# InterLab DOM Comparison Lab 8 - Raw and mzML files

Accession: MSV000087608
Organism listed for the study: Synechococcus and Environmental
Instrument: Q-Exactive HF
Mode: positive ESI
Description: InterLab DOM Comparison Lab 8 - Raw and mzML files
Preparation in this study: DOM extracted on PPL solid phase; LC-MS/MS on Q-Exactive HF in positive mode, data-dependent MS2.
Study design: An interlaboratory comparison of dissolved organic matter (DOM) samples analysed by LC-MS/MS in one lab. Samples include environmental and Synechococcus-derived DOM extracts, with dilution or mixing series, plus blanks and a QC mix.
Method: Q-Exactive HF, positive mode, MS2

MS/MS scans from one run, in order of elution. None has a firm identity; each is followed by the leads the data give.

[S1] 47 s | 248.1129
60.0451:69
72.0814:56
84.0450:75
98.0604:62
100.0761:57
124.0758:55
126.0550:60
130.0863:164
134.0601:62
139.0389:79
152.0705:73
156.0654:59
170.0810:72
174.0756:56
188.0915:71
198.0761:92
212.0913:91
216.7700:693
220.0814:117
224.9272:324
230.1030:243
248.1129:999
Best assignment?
Tentative composition C10H18NO6+. A better scan would help confirm this.
Annotated peaks: 248.1129 precursor | 230.1030 C10H16NO5+ | 220.0814 C8H14NO6+ | 212.0913 C10H14NO4+ | 198.0761 C9H12NO4+ | 188.0915 C8H14NO4+ | 174.0756 C7H12NO4+ | 170.0810 C8H12NO3+ | 156.0654 C7H10NO3+ | 152.0705 C8H10NO2+ | 139.0389 C7H7O3+ | 134.0601 C8H8NO+ | 130.0863 C6H12NO2+ | 126.0550 C6H8NO2+ | 124.0758 C7H10NO+ | 100.0761 C5H10NO+ | 98.0604 C5H8NO+ | 84.0450 C4H6NO+ | 72.0814 C4H10N+ | 60.0451 C2H6NO+

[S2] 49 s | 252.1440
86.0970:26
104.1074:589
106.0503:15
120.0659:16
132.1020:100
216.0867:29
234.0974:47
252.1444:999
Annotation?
Ion C10H22NO6+, likely [M]+ of C10H22NO6; structure open.
Annotated peaks: 252.1444 precursor | 132.1020 C6H14NO2+ | 104.1074 C5H14NO+ | 86.0970 C5H12N+
Ranked candidates for C10H22NO6 [M]+: 0.20 C[N+](C)(C)CCOC(=O)C(O)C(O)C(O)CO (in silico) | 0.80 something else

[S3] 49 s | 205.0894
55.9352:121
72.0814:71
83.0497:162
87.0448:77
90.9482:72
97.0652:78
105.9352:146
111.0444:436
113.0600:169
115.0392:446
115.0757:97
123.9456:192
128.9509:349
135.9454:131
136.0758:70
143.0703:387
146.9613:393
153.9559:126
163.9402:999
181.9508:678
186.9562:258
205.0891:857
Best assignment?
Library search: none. No formula scored well. Low-mass fragments fit 143.0703 C7H11O3+, 115.0757 C6H11O2+, 115.0392 C5H7O3+, 113.0600 C6H9O2+, 97.0652 C6H9O+, 83.0497 C5H7O+.

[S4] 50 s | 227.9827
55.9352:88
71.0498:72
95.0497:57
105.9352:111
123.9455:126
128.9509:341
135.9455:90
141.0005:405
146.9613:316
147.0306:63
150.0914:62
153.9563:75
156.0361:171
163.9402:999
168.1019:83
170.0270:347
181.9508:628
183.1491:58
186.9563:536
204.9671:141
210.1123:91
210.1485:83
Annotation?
Reads as inorganic or metal-containing ion.

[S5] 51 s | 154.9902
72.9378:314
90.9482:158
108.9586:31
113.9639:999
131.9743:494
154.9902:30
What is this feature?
Reads as inorganic or metal-containing ion.

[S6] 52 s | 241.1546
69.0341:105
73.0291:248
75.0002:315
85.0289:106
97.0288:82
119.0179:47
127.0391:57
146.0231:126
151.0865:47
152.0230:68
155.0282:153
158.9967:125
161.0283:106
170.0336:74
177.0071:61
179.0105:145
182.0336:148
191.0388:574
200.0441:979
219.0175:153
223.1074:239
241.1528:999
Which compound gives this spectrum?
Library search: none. No formula scored well. Low-mass fragments fit 127.0391 C6H7O3+, 97.0288 C5H5O2+, 85.0289 C4H5O2+.

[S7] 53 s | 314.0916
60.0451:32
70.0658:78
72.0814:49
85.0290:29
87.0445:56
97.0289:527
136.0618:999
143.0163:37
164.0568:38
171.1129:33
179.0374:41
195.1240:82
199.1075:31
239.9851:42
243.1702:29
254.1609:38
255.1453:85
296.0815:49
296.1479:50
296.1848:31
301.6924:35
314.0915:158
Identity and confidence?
Tentatively 5'-Deoxy-5'-(methylsulfinyl)adenosine, C[S+]([O-])CC1OC(n2cnc3c(N)ncnc32)C(O)C1O (C11H15N5O4S, [M+H]+).
Annotated peaks: 314.0915 precursor | 296.0815 C11H14N5O3S+ | 195.1240 C9H15N4O+ | 179.0374 C6H11O4S+ | 136.0618 C5H6N5+ | 97.0289 C5H5O2+ | 87.0445 C4H7O2+ | 72.0814 C4H10N+ | 70.0658 C4H8N+
Ranked candidates for C11H15N5O4S [M+H]+: 0.68 5'-Deoxy-5'-(methylsulfinyl)adenosine, C[S+]([O-])CC1OC(n2cnc3c(N)ncnc32)C(O)C1O | 0.32 something else

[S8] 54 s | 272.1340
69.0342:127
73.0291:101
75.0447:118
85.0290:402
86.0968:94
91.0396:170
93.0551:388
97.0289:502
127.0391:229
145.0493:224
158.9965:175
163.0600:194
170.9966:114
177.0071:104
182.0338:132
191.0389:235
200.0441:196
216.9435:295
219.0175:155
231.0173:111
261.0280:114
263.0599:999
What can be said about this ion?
Composition C9H22NO8+; not identified further. A better scan would help confirm this.

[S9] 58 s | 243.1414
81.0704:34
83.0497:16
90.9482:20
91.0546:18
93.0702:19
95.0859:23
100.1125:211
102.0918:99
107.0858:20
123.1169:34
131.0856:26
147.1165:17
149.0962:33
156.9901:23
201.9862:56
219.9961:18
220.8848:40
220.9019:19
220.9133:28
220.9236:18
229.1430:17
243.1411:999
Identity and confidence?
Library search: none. No formula scored well. Low-mass fragments fit 123.1169 C9H15+, 107.0858 C8H11+, 102.0918 C5H12NO+, 95.0859 C7H11+, 93.0702 C7H9+, 83.0497 C5H7O+, 81.0704 C6H9+.

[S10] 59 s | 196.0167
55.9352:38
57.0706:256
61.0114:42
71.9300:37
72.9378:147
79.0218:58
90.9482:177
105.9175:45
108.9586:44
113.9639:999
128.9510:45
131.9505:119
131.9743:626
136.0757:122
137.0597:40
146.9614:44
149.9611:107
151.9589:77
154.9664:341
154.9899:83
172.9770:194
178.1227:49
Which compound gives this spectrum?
Reads as inorganic or metal-containing ion.

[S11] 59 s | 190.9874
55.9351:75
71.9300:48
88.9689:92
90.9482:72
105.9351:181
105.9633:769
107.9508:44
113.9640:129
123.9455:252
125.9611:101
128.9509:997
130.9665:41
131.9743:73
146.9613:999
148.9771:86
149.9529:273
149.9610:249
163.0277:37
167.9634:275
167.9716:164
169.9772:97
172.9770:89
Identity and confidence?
Reads as inorganic or metal-containing ion.

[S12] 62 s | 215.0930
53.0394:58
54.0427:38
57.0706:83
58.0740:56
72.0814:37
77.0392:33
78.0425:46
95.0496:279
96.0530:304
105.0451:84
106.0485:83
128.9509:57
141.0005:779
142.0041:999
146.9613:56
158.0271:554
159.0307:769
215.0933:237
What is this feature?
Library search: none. No formula scored well. Neutral losses: C4H8 to 159.0307. Low-mass fragments fit 105.0451 C6H5N2+, 95.0496 C6H7O+.

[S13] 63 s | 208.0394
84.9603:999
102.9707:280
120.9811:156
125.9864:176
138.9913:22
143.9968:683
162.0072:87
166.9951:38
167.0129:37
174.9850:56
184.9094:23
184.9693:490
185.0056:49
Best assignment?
Reads as calcium adduct ion (CaC7H10N3O2+).

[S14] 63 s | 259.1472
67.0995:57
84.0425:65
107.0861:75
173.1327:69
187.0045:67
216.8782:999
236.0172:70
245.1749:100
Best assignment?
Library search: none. No formula scored well. Low-mass fragments fit 107.0861 C8H11+.

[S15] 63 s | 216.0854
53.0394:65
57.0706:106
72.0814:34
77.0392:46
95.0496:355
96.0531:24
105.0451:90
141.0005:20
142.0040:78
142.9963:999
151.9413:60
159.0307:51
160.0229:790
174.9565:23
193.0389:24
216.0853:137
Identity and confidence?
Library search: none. No formula scored well. Neutral losses: C4H8 to 160.0229. Low-mass fragments fit 105.0451 C6H5N2+, 95.0496 C6H7O+.

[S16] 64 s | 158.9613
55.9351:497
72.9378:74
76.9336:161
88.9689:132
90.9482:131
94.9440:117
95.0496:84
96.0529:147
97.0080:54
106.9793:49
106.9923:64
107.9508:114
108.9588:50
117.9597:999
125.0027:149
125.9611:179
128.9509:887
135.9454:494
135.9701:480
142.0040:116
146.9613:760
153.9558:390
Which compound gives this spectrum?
Reads as inorganic or metal-containing ion.

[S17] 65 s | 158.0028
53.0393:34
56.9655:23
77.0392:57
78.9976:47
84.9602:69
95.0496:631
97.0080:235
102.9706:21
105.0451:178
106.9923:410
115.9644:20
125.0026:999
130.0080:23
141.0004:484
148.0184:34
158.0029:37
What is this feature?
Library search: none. No formula scored well.

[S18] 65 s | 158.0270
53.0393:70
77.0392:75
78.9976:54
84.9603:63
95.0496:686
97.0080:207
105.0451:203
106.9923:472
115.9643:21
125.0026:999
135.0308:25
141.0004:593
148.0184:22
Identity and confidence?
Composition C6H8NO2S+; not identified further. Some main peaks are unassigned, so the spectrum may be mixed.

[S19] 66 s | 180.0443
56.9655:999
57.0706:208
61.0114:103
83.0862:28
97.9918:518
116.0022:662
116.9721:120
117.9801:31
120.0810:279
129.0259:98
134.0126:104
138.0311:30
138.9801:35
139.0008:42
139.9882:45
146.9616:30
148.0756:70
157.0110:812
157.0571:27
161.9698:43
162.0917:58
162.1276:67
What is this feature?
Reads as calcium adduct ion (CaC6H10N3O+).

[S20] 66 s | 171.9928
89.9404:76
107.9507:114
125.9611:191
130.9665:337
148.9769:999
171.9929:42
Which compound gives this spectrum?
Reads as inorganic or metal-containing ion.

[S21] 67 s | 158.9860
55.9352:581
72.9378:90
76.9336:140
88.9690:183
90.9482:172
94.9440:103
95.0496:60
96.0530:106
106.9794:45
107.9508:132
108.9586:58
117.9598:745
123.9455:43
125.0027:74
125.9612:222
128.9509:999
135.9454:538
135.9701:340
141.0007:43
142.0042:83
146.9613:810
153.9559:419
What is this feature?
Reads as inorganic or metal-containing ion.

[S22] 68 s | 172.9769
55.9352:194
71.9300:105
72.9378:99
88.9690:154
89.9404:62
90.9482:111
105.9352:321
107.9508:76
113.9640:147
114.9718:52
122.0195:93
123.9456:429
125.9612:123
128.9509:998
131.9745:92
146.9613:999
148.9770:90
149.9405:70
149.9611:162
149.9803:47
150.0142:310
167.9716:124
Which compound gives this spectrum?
Reads as inorganic or metal-containing ion.
